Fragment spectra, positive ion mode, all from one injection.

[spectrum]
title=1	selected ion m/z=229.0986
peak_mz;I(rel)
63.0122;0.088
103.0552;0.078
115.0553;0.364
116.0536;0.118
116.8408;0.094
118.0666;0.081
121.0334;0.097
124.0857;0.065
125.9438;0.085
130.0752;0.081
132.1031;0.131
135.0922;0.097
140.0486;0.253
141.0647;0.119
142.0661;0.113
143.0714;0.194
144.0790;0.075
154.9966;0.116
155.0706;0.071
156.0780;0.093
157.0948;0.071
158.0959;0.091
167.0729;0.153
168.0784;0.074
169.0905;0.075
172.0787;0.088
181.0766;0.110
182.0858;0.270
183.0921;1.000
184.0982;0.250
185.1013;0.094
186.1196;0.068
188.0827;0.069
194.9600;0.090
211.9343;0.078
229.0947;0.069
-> Best ion formula, uncertain: C13H13N2O2+. This scan alone may not settle the call. Confidence 0.67. RT 3.0 min.
Peak formulas, by exact mass: 103.0552 = C8H7+ loss of C5H6N2O2 | 115.0553 = C9H7+ loss of C4H6N2O2 | 140.0486 = C10H6N+ loss of C3H7NO2 | 141.0647 = C6H9N2O2+ loss of C7H4 | 142.0661 = C10H8N+ loss of C3H5NO2 | 158.0959 = C11H12N+ loss of C2HNO2 | 181.0766 = C12H9N2+ loss of CH4O2 | 183.0921 = C12H11N2+ loss of CH2O2 | 229.0947 = precursor
Candidates for C13H12N2O2 [M+H]+, with the chance of each: CC1=NC(C(=O)O)Cc2c1[nH]c1ccccc21 (0.44) | none of these (0.56)

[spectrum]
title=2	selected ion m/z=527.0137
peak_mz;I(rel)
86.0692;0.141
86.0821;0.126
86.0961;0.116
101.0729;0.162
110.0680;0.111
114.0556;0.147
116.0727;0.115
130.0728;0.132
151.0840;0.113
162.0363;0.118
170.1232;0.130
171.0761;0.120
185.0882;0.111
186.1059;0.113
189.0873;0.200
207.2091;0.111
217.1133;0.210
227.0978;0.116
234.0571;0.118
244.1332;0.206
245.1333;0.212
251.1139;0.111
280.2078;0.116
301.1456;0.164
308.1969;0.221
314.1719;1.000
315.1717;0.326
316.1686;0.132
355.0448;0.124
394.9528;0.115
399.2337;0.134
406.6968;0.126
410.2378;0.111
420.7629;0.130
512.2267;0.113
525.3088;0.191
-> Low-mass fragments fit 114.0556 C5H8NO2+, 86.0961 C5H12N+. RT 3.0 min.

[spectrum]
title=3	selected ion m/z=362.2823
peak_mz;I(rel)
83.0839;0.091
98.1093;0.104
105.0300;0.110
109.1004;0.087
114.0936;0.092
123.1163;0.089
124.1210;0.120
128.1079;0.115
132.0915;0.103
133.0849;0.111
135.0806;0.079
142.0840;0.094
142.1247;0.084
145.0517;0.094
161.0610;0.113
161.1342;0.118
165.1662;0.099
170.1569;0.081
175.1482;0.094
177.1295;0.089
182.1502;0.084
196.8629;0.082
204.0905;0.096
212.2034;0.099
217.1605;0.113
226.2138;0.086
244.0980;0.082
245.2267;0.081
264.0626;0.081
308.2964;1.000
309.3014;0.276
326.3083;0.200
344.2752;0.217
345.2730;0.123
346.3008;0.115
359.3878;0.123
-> Low-mass fragments fit 128.1079 C7H14NO+. RT 7.8 min.

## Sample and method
Species named by the depositors: Homo sapiens
Acquired on: maXis
Preparation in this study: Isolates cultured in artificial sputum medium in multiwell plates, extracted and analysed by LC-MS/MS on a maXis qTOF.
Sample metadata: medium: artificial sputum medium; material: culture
Dataset: CF Strains ASM Media
